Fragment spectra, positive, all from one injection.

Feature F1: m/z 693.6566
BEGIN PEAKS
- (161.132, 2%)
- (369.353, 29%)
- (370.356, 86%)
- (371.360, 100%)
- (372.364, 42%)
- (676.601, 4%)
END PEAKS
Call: Best ion formula, uncertain: C48H85O2+. Retention time: 639 s.

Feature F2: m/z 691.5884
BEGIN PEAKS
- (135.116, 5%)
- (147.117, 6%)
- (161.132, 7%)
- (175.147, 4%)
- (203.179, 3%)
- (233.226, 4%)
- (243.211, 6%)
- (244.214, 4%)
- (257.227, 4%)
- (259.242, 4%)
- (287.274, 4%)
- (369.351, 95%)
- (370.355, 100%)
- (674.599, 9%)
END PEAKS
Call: Low-mass fragments fit 161.132 C12H17+, 147.117 C11H15+. No confident formula. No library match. Retention time: 637 s.

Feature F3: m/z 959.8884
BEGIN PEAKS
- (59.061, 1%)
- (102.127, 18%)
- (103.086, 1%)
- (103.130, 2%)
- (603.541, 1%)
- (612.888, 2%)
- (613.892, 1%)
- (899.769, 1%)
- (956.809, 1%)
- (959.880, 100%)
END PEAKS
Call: Low-mass fragments fit 103.086 C4H11N2O+, 102.127 C6H16N+, 59.061 C2H7N2+. No confident formula. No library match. Retention time: 630 s.

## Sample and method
Organism: Mus musculus
Sample metadata: time: 16 weeks of age; strain: C57BL/6; material: plasma; treatment: control diet
Study: Metabolomics Workbench ST000676 - GNPS - Effect of high fat diet and streptozotocin treatment on neuropathy
